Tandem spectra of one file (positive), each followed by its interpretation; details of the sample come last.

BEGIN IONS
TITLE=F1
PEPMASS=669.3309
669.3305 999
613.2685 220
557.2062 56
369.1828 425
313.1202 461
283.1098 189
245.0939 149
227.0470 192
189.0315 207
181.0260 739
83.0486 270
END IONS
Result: Likely formula C34H54O9P2 ([M+H]+, ion C34H55O9P2+). Confidence 0.82. Retention time: 1010 s.
Peaks:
m/z 83.0486 C5H7O+
m/z 181.0260 C5H10O5P+
m/z 189.0315 C7H10O4P+
m/z 227.0470 C10H12O4P+
m/z 369.1828 C19H30O5P+
m/z 557.2062 C26H39O9P2+
m/z 613.2685 C30H47O9P2+
m/z 669.3305 C34H55O9P2+ (precursor)
Structure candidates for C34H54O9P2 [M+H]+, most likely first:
COP(=O)(OCC1(CO)COP(=O)(Oc2ccc(C(C)(C)C)cc2C(C)(C)C)OC1)Oc1ccc(C(C)(C)C)cc1C(C)(C)C (in silico), p=0.19
not listed, p=0.81

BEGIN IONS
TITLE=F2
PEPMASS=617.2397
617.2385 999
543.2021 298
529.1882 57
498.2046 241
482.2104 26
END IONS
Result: Best ion formula, uncertain: C36H33N4O6+. Confidence 0.68. Retention time: 1010 s.
Peaks:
m/z 482.2104 C34H28NO2+
m/z 498.2046 C34H28NO3+
m/z 529.1882 C32H25N4O4+
m/z 543.2021 C33H27N4O4+
m/z 617.2385 C36H33N4O6+ (precursor)
Structure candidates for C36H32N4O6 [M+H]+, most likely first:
C=CC1=C(C)C2=NC1=CC1=NC(=CC3=NC4=C(C5=NC(=C2)C(C)=C5C=CC(=O)OC)C(O)(C(=O)OC)C(=O)C4=C3C)C(CC)=C1C (in silico), p=0.07
C=CC1=C(C)c2cc3[nH]c(cc4nc(c5c6[nH]c(cc1n2)c(CC)c6C(=O)C5(O)C(=O)OC)C(C=CC(=O)O)=C4C)c(C)c3C=C (in silico), p=0.03
not listed, p=0.90

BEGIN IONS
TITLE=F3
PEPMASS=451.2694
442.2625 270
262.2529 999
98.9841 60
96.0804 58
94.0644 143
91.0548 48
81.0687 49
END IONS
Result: By mass alone: 96.0804 C6H10N+, 94.0644 C6H8N+. Retention time: 1025 s.

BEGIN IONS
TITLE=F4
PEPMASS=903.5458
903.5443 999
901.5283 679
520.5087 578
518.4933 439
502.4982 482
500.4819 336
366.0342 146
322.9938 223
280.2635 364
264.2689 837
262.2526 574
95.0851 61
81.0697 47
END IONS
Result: By mass alone: 95.0851 C7H11+, 81.0697 C6H9+. Retention time: 1050 s.

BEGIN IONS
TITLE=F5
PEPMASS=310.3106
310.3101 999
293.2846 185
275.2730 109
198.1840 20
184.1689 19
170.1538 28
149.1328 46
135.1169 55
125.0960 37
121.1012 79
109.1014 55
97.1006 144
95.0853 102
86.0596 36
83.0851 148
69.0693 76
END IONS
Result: Tentatively the lipid FA 20:1 amide (C20H39NO, [M+H]+). Confidence 0.50. Retention time: 1043 s.
Peaks:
m/z 69.0693 C5H9+
m/z 83.0851 C6H11+
m/z 86.0596 C4H8NO+
m/z 95.0853 C7H11+
m/z 97.1006 C7H13+
m/z 109.1014 C8H13+
m/z 121.1012 C9H13+
m/z 125.0960 C8H13O+
m/z 135.1169 C10H15+
m/z 149.1328 C11H17+
m/z 170.1538 C10H20NO+
m/z 184.1689 C11H22NO+
m/z 198.1840 C12H24NO+
m/z 275.2730 C20H35+
m/z 293.2846 C20H37O+
m/z 310.3101 C20H40NO+ (precursor)

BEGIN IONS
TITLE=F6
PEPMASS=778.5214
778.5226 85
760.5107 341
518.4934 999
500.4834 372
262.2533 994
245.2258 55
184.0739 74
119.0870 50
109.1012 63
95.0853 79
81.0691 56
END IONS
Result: Neutral losses: H2O to 760.5107. By mass alone: 109.1012 C8H13+, 95.0853 C7H11+, 81.0691 C6H9+. Retention time: 1091 s.

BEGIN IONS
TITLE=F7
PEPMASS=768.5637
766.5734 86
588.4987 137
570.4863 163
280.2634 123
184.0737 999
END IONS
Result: Likely formula C42H75N2O7P ([M+NH4]+, ion C42H79N3O7P+). Confidence 0.72. Retention time: 1072 s.
Peaks:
m/z 184.0737 C5H15NO4P+
m/z 280.2634 C18H34NO+

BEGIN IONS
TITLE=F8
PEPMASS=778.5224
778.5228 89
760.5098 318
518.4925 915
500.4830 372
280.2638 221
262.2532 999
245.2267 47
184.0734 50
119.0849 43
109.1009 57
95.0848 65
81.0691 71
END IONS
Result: Neutral losses: H2O to 760.5098. By mass alone: 109.1009 C8H13+, 95.0848 C7H11+, 81.0691 C6H9+. Retention time: 1088 s.

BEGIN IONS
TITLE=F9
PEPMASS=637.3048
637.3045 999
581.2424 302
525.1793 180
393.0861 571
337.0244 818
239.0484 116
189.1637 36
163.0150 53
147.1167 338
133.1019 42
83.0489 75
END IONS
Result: Best ion formula, uncertain: C33H51O8P2+. Confidence 0.77. Retention time: 1000 s.
Peaks:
m/z 83.0489 C5H7O+
m/z 147.1167 C11H15+
m/z 163.0150 C5H8O4P+
m/z 189.1637 C14H21+
m/z 393.0861 C15H23O8P2+
m/z 525.1793 C25H35O8P2+
m/z 581.2424 C29H43O8P2+
m/z 637.3045 C33H51O8P2+ (precursor)

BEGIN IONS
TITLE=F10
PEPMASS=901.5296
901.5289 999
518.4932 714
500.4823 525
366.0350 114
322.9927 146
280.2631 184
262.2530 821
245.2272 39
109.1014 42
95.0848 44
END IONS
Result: By mass alone: 109.1014 C8H13+, 95.0848 C7H11+. Retention time: 1017 s.

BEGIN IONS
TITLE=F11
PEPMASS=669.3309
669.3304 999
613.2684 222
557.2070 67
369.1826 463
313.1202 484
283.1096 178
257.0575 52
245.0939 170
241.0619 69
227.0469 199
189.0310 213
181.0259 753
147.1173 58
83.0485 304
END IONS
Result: Likely formula C34H54O9P2 ([M+H]+, ion C34H55O9P2+). Confidence 0.83. Retention time: 1011 s.
Peaks:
m/z 83.0485 C5H7O+
m/z 147.1173 C11H15+
m/z 181.0259 C5H10O5P+
m/z 189.0310 C7H10O4P+
m/z 227.0469 C10H12O4P+
m/z 241.0619 C11H14O4P+
m/z 369.1826 C19H30O5P+
m/z 557.2070 C26H39O9P2+
m/z 613.2684 C30H47O9P2+
m/z 669.3304 C34H55O9P2+ (precursor)
Structure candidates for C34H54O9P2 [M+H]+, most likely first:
COP(=O)(OCC1(CO)COP(=O)(Oc2ccc(C(C)(C)C)cc2C(C)(C)C)OC1)Oc1ccc(C(C)(C)C)cc1C(C)(C)C (in silico), p=0.19
not listed, p=0.81

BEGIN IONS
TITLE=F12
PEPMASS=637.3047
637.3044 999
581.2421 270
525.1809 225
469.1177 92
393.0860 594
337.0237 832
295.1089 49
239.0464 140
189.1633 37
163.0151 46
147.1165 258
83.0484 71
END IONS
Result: Tentatively CC(C)(C)c1ccc(OP2(=O)OCC3(CO2)COP(=O)(Oc2ccc(C(C)(C)C)cc2C(C)(C)C)OC3)c(C(C)(C)C)c1 (C33H50O8P2, [M+H]+). Confidence 0.64. Retention time: 1001 s.
Peaks:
m/z 83.0484 C5H7O+
m/z 147.1165 C11H15+
m/z 163.0151 C5H8O4P+
m/z 189.1633 C14H21+
m/z 239.0464 C11H12O4P+
m/z 295.1089 C15H20O4P+
m/z 393.0860 C15H23O8P2+
m/z 469.1177 C21H27O8P2+
m/z 525.1809 C25H35O8P2+
m/z 581.2421 C29H43O8P2+
m/z 637.3044 C33H51O8P2+ (precursor)
Structure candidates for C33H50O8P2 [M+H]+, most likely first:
CC(C)(C)c1ccc(OP2(=O)OCC3(CO2)COP(=O)(Oc2ccc(C(C)(C)C)cc2C(C)(C)C)OC3)c(C(C)(C)C)c1, p=0.64
not listed, p=0.36

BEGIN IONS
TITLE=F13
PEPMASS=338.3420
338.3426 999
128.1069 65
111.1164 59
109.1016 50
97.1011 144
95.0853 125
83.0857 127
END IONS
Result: Likely formula C22H43NO ([M+H]+, ion C22H44NO+). Confidence 0.93. Retention time: 1100 s.
Peaks:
m/z 83.0857 C6H11+
m/z 95.0853 C7H11+
m/z 97.1011 C7H13+
m/z 109.1016 C8H13+
m/z 111.1164 C8H15+
m/z 128.1069 C7H14NO+
m/z 338.3426 C22H44NO+ (precursor)

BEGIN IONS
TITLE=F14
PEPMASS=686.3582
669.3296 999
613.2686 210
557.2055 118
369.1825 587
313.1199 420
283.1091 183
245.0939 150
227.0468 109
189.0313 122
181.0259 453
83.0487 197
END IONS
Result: Likely formula C34H54O9P2 ([M+NH4]+, ion C34H58NO9P2+). Confidence 0.79. Retention time: 1011 s.
Peaks:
m/z 83.0487 C5H7O+
m/z 181.0259 C5H10O5P+
m/z 189.0313 C7H10O4P+
m/z 227.0468 C10H12O4P+
m/z 557.2055 C26H39O9P2+
m/z 613.2686 C30H47O9P2+
m/z 669.3296 C34H55O9P2+

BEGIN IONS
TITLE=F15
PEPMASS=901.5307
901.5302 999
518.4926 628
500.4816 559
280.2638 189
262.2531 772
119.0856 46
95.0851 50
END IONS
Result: By mass alone: 119.0856 C9H11+, 95.0851 C7H11+. Retention time: 997 s.

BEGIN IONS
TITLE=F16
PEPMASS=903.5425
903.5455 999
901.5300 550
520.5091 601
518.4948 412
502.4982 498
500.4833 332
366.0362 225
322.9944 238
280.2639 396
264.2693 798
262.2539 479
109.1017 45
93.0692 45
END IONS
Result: By mass alone: 109.1017 C8H13+, 93.0692 C7H9+. Retention time: 1052 s.

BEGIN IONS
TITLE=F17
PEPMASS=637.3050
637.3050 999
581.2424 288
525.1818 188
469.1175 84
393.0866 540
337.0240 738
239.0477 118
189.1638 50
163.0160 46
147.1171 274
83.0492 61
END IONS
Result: Tentatively CC(C)(C)c1ccc(OP2(=O)OCC3(CO2)COP(=O)(Oc2ccc(C(C)(C)C)cc2C(C)(C)C)OC3)c(C(C)(C)C)c1 (C33H50O8P2, [M+H]+). Confidence 0.64. Retention time: 1015 s.
Peaks:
m/z 83.0492 C5H7O+
m/z 147.1171 C11H15+
m/z 163.0160 C5H8O4P+
m/z 189.1638 C14H21+
m/z 393.0866 C15H23O8P2+
m/z 469.1175 C21H27O8P2+
m/z 525.1818 C25H35O8P2+
m/z 581.2424 C29H43O8P2+
m/z 637.3050 C33H51O8P2+ (precursor)
Structure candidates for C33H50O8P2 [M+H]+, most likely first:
CC(C)(C)c1ccc(OP2(=O)OCC3(CO2)COP(=O)(Oc2ccc(C(C)(C)C)cc2C(C)(C)C)OC3)c(C(C)(C)C)c1, p=0.64
not listed, p=0.36

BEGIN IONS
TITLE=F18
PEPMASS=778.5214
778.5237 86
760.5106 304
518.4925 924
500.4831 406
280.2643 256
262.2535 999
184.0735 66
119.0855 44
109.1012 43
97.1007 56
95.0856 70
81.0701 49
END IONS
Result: Neutral losses: H2O to 760.5106. By mass alone: 97.1007 C7H13+, 95.0856 C7H11+. Retention time: 1090 s.

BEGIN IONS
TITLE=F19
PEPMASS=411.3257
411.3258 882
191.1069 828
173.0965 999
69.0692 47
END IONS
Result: Best ion formula, uncertain: C28H43O2+. Confidence 0.89. Retention time: 1012 s.
Peaks:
m/z 69.0692 C5H9+
m/z 173.0965 C12H13O+
m/z 191.1069 C12H15O2+
m/z 411.3258 C28H43O2+ (precursor)
Structure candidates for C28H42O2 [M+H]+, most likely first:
(6alpha,22E)-6-Hydroxy-4,7,22-ergostatrien-3-one, CC(C)C(C)C=CC(C)C1CCC2C3=CC(O)C4=CC(=O)CCC4(C)C3CCC21C, p=0.22
CC(C)C(C)C=CC(C)C1CCC2C3=CC(=O)C4(O)CC=CCC4(C)C3CCC21C, p=0.11
CC(C)=C(C)CCC(C)C1CCC2C3=CC(O)C4=CC(=O)CCC4(C)C3CCC21C, p=0.07
CC(C)=CCCC(C)=CCCC(C)=CCCC1(C)Oc2c(C)ccc(C)c2CC1O, p=0.06
CCCC1CCC(C2CCC(CCc3ccc4c(c3)C(=O)OC(CC)C4)CC2)CC1, p=0.03
not listed, p=0.51

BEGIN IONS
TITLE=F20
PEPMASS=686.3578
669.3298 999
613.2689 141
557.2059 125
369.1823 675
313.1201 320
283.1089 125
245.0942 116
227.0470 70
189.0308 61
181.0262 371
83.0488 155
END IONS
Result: Likely formula C34H54O9P2 ([M+NH4]+, ion C34H58NO9P2+). Confidence 0.79. Retention time: 989 s.
Peaks:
m/z 83.0488 C5H7O+
m/z 181.0262 C5H10O5P+
m/z 189.0308 C7H10O4P+
m/z 227.0470 C10H12O4P+
m/z 283.1089 C14H20O4P+
m/z 557.2059 C26H39O9P2+
m/z 613.2689 C30H47O9P2+
m/z 669.3298 C34H55O9P2+

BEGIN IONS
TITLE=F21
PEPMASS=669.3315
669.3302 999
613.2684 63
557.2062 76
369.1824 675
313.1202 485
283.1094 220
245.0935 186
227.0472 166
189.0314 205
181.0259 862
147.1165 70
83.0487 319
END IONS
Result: Likely formula C34H54O9P2 ([M+H]+, ion C34H55O9P2+). This scan alone may not settle the call. Confidence 0.79. Retention time: 991 s.
Peaks:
m/z 83.0487 C5H7O+
m/z 147.1165 C11H15+
m/z 181.0259 C5H10O5P+
m/z 189.0314 C7H10O4P+
m/z 245.0935 C11H18O4P+
m/z 369.1824 C19H30O5P+
m/z 557.2062 C26H39O9P2+
m/z 613.2684 C30H47O9P2+
m/z 669.3302 C34H55O9P2+ (precursor)
Structure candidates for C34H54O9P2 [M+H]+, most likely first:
COP(=O)(OCC1(CO)COP(=O)(Oc2ccc(C(C)(C)C)cc2C(C)(C)C)OC1)Oc1ccc(C(C)(C)C)cc1C(C)(C)C (in silico), p=0.15
not listed, p=0.85

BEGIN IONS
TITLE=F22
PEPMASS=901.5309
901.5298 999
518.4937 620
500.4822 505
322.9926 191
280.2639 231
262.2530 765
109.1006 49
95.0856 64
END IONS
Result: By mass alone: 109.1006 C8H13+, 95.0856 C7H11+. Retention time: 1038 s.

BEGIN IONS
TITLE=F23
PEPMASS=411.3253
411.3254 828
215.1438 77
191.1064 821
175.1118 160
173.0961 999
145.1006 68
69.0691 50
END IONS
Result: The ion is C28H43O2+. Class: Steroids and steroid derivatives. Confidence 1.00. Retention time: 1013 s.
Peaks:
m/z 69.0691 C5H9+
m/z 145.1006 C11H13+
m/z 173.0961 C12H13O+
m/z 175.1118 C12H15O+
m/z 191.1064 C12H15O2+
m/z 411.3254 C28H43O2+ (precursor)
Structure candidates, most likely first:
Ergosterol peroxide, CC(C)C(C)C=CC(C)C1CCC2C1(C)CCC1C23C=CC2(CC(O)CCC12C)OO3 as [M+H-H2O]+, p=0.26
C=C(CCC(C)C1CCC2C3=C(CCC21C)C1(C)CCC(O)CC1=CC3=O)C(C)C as [M+H]+ (in silico), p=0.12
not listed, p=0.62

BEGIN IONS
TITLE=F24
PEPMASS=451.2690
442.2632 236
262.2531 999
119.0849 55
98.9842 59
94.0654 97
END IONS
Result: By mass alone: 119.0849 C9H11+, 94.0654 C6H8N+. Retention time: 1011 s.

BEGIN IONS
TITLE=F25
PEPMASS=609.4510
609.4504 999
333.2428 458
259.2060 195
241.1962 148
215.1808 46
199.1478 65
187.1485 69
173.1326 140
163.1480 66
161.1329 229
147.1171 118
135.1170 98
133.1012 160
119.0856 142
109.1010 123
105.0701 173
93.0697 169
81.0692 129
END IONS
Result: Best ion formula, uncertain: C39H61O5+. Retention time: 1033 s.
Peaks:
m/z 81.0692 C6H9+
m/z 93.0697 C7H9+
m/z 105.0701 C8H9+
m/z 109.1010 C8H13+
m/z 119.0856 C9H11+
m/z 133.1012 C10H13+
m/z 135.1170 C10H15+
m/z 147.1171 C11H15+
m/z 161.1329 C12H17+
m/z 163.1480 C12H19+
m/z 173.1326 C13H17+
m/z 187.1485 C14H19+
m/z 199.1478 C15H19+
m/z 259.2060 C18H27O+
m/z 333.2428 C21H33O3+
m/z 609.4504 C39H61O5+ (precursor)

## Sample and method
Source: Montastraea cavernosa
Mass spectrometer: impact II
Preparation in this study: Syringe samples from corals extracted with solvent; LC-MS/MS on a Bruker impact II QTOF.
This injection: material: coral syringe sample
Study: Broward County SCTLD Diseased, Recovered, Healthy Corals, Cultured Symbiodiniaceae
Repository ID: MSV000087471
